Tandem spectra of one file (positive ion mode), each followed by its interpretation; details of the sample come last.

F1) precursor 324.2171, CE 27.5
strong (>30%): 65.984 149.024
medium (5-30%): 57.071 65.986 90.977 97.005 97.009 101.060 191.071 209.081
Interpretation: Ion formula C18H30NO4+; adduct and structure open. A better scan would help confirm this. It comes off at 309 s.

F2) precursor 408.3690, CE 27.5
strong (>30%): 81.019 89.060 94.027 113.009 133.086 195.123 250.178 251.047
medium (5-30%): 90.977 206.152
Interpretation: Ion C22H50NO5+, likely [M+NH4]+ of C22H46O5; structure open. The spectrum may be mixed. It comes off at 310 s.
Annotated peaks: 81.019 = CH5O4+ | 195.123 = C8H19O5+
Candidates for C22H46O5 [M+NH4]+, with the chance of each: 2-[2-[2-(2-tetradecoxyethoxy)ethoxy]ethoxy]ethanol, CCCCCCCCCCCCCCOCCOCCOCCOCCO, p=41% | other, p=59%

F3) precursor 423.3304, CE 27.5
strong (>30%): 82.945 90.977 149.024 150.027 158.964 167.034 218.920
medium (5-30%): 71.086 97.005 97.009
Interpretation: Tentative composition C25H44NO4+. The selected precursor is its M+1 isotope peak. It comes off at 311 s.

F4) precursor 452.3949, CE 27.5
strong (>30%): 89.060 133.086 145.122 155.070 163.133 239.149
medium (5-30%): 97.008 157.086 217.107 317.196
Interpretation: Ion C24H54NO6+, likely [M+NH4]+ of C24H50O6; structure open. The spectrum may be mixed. It comes off at 311 s.
Annotated peaks: 145.122 = C8H17O2+ | 155.070 = C8H11O3+ | 157.086 = C8H13O3+ | 163.133 = C8H19O3+ | 239.149 = C10H23O6+
Candidates for C24H50O6 [M+NH4]+, with the chance of each: CCCCCCCCCCCCCCOCCOCCOCCOCCOCCO, p=19% | CCCCCCCCCCOCCOCCOCCOCCOCCOCCCC, p=9% | other, p=72%

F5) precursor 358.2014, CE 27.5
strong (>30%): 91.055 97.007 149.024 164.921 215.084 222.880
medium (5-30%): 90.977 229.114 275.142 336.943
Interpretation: By mass alone: 91.055 C7H7+. It comes off at 312 s.

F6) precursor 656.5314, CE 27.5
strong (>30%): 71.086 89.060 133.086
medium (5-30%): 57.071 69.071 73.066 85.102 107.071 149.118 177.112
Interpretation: [M+NH4]+ of C34H70O10; a weak lead is CCCCCCCCCCCCCCCCOCCOCCOCCOCCOCCOCCOCCOCCOCCO or something close to it. Likely class: Organooxygen compounds. It comes off at 312 s.
Annotated peaks: 57.071 = C4H9+ | 69.071 = C5H9+ | 71.086 = C5H11+ | 73.066 = C4H9O+ | 85.102 = C6H13+ | 107.071 = C4H11O3+ | 149.118 = C7H17O3+
Candidates for C34H70O10 [M+NH4]+, with the chance of each: CCCCCCCCCCCCCCCCOCCOCCOCCOCCOCCOCCOCCOCCOCCO, p=70% | other, p=30%

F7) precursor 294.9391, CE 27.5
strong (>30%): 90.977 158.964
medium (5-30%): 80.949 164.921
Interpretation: Reads as inorganic or metal-containing ion. It comes off at 312 s.

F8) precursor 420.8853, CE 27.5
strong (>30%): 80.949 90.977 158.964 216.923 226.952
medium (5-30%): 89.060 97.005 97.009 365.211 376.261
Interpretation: Reads as inorganic or metal-containing ion. It comes off at 312 s.

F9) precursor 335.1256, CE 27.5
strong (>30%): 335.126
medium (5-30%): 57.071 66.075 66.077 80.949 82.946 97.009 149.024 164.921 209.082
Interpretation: Ion formula C19H20NaO4+; adduct and structure open. Another ion of the same compound would help confirm this. It comes off at 315 s.

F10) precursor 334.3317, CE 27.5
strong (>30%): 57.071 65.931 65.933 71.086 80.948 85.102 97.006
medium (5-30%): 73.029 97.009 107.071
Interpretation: Ion formula C19H44NO3+; adduct and structure open. Another ion of the same compound would help confirm this. Much of the strong signal is not assigned to this ion. It comes off at 316 s.

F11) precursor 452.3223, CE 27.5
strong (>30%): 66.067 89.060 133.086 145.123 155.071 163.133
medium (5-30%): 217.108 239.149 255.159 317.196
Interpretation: Likely Bis[2-(2-butoxyethoxy)ethyl] hexandioate, CCCCOCCOCCOC(=O)CCCCC(=O)OCCOCCOCCCC (C22H42O8, [M+NH4]+). It comes off at 317 s.
Annotated peaks: 89.060 = C4H9O2+ | 133.086 = C6H13O3+ | 145.123 = C8H17O2+ (*CCOCCOCCCC) | 155.071 = C8H11O3+ | 163.133 = C8H19O3+ (*OCCOCCOCCCC) | 217.108 = C10H17O5+ | 239.149 = C10H23O6+
Candidates for C22H42O8 [M+NH4]+, with the chance of each: Bis[2-(2-butoxyethoxy)ethyl] hexandioate, CCCCOCCOCCOC(=O)CCCCC(=O)OCCOCCOCCCC, p=71% | other, p=29%

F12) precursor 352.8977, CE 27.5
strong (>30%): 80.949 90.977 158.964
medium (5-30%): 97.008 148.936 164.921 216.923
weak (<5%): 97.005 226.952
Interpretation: Reads as inorganic or metal-containing ion. It comes off at 317 s.

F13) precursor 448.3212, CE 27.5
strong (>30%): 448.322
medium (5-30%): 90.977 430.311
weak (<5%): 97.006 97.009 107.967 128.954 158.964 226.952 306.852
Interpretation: Losses from the precursor: H2O to 430.311. It comes off at 318 s.

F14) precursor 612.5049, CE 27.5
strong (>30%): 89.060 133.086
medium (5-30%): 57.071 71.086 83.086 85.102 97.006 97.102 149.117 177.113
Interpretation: [M+NH4]+ of C32H66O9; a weak lead is CCCCCCCCCCCCOCCOCCOCCOCCOCCOCCOCCOCCOCCCC or something close to it. It comes off at 318 s.
Annotated peaks: 57.071 = C4H9+ | 71.086 = C5H11+ | 83.086 = C6H11+ | 85.102 = C6H13+ | 97.102 = C7H13+ | 149.117 = C7H17O3+
Candidates for C32H66O9 [M+NH4]+, with the chance of each: CCCCCCCCCCCCOCCOCCOCCOCCOCCOCCOCCOCCOCCCC, p=63% | CCCCCCCCCCCCCCCCOCCOCCOCCOCCOCCOCCOCCOCCO, p=4% | other, p=33%

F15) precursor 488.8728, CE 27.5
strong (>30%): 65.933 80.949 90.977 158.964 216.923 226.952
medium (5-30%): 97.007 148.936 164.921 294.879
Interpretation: Reads as inorganic or metal-containing ion. It comes off at 318 s.

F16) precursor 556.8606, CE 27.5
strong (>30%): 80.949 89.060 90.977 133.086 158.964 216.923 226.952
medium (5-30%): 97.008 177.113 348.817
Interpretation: Reads as inorganic or metal-containing ion. It comes off at 321 s.

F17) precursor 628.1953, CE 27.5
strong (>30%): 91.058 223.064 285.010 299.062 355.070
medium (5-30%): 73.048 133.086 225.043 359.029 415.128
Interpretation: Reads as siloxane background ion. It comes off at 322 s.

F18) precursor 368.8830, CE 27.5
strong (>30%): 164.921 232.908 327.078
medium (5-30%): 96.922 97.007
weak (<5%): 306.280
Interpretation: Reads as inorganic or metal-containing ion. The spectrum may be mixed. It comes off at 324 s.

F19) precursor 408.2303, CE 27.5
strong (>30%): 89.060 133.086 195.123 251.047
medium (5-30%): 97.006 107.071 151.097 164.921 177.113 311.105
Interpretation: By mass alone: 151.097 C6H15O4+, 133.086 C6H13O3+, 107.071 C4H11O3+, 89.060 C4H9O2+. The spectrum may be mixed. It comes off at 324 s.

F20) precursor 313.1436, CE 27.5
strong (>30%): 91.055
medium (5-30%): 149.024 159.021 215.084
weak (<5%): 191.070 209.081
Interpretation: Likely Benzyl butyl phthalate, CCCCOC(=O)c1ccccc1C(=O)OCc1ccccc1 or a close isomer (C19H20O4, [M+H]+). Likely class: Benzene and substituted derivatives. It comes off at 325 s.
Annotated peaks: 91.055 = C7H7+ | 149.024 = C8H5O3+ (loss of C11H16O) | 191.070 = C11H11O3+ (loss of C8H10O) | 209.081 = C11H13O4+ (loss of C8H8)
Candidates for C19H20O4 [M+H]+, with the chance of each: Benzyl butyl phthalate, CCCCOC(=O)c1ccccc1C(=O)OCc1ccccc1, p=83% | other, p=17%

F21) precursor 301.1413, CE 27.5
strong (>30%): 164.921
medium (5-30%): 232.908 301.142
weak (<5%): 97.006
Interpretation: Ion formula C16H22NaO4+; adduct and structure open. Another ion of the same compound would help confirm this. Much of the strong signal is not assigned to this ion. It comes off at 325 s.

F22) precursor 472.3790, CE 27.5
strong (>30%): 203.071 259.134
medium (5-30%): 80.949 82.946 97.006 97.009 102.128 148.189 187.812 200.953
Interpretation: Tentative composition C30H50NO3+. It comes off at 326 s.
Annotated peaks: 102.128 = C6H16N+ | 203.071 = C12H11O3+ | 259.134 = C16H19O3+

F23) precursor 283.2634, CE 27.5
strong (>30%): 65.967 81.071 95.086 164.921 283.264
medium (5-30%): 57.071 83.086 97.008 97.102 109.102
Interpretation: Ion C18H35O2+, likely [M+H]+ of C18H34O2; structure open. It comes off at 326 s.
Annotated peaks: 57.071 = C4H9+ | 81.071 = C6H9+ | 83.086 = C6H11+ | 95.086 = C7H11+ (loss of C11H24O2) | 97.102 = C7H13+ (loss of C11H22O2) | 109.102 = C8H13+ (loss of C10H22O2) | 283.264 = precursor

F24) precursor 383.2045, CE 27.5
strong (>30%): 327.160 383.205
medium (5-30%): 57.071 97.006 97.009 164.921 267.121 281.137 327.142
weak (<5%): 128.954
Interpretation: Ion formula C18H32NaO7+; adduct and structure open. It comes off at 326 s.

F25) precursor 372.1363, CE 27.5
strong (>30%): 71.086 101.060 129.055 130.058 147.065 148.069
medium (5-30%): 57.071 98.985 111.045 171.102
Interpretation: By mass alone: 171.102 C9H15O3+, 147.065 C6H11O4+, 129.055 C6H9O3+, 111.045 C6H7O2+, 101.060 C5H9O2+. The spectrum may be mixed. It comes off at 327 s.

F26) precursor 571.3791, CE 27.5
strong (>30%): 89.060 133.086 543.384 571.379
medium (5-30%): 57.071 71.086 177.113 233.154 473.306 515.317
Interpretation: Losses from the precursor: CO to 543.384. By mass alone: 133.086 C6H13O3+, 89.060 C4H9O2+. The spectrum may be mixed. It comes off at 328 s.

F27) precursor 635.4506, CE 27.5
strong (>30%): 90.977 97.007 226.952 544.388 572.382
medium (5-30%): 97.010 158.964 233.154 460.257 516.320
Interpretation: Losses from the precursor: C3H9NO2 to 544.388. It comes off at 329 s.

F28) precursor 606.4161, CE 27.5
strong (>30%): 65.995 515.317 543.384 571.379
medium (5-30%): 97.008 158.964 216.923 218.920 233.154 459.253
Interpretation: Tentative composition C38H56NO5+. It comes off at 329 s.
Annotated peaks: 233.154 = C15H21O2+ | 543.384 = C37H51O3+ (loss of CH5NO2) | 571.379 = C38H51O4+ (loss of H2O + NH3)

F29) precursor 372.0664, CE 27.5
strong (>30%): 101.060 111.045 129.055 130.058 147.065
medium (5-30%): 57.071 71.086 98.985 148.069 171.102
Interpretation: By mass alone: 171.102 C9H15O3+, 147.065 C6H11O4+, 129.055 C6H9O3+, 111.045 C6H7O2+, 101.060 C5H9O2+. The spectrum may be mixed. It comes off at 329 s.

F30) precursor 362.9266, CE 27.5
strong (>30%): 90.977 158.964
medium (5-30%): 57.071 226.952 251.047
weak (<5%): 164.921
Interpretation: Likely salt cluster ion: C5H5O10Na6+. It comes off at 330 s.

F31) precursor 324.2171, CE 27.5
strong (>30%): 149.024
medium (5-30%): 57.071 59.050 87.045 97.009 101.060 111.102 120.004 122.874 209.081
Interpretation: Ion C18H30NO4+, likely [M+NH4]+ of C18H26O4; structure open. A better scan would help confirm this. It comes off at 330 s.
Annotated peaks: 57.071 = C4H9+ | 59.050 = C3H7O+ | 87.045 = C4H7O2+ | 101.060 = C5H9O2+ | 149.024 = C8H5O3+ (loss of C10H25NO) | 209.081 = C11H13O4+ (loss of C7H17N)

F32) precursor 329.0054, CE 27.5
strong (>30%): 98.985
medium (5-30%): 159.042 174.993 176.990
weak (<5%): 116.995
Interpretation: Tentative composition C9H19Cl3O4P+. The selected precursor is its M+2 isotope peak. It comes off at 330 s.

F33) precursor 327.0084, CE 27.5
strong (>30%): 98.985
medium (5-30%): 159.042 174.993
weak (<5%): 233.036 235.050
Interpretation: Tentative composition C9H19Cl3O4P+. It comes off at 330 s.

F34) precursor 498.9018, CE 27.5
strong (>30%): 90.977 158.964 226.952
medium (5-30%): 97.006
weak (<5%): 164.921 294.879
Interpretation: Likely salt cluster ion: C7H3O10F6Na6+. It comes off at 331 s.

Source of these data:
Organism: Homo sapiens
Acquired on: Thermo Q Exactive Orbitrap
Preparation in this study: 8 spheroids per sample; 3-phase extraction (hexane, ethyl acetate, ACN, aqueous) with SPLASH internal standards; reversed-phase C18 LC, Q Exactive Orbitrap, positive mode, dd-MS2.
Treatment: adipogenic differentiation cocktail
Material: Adipocyte spheroids
Method: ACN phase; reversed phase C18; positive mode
Time: day 12
Extract: ACN phase
Strain: TERT-hWA
Data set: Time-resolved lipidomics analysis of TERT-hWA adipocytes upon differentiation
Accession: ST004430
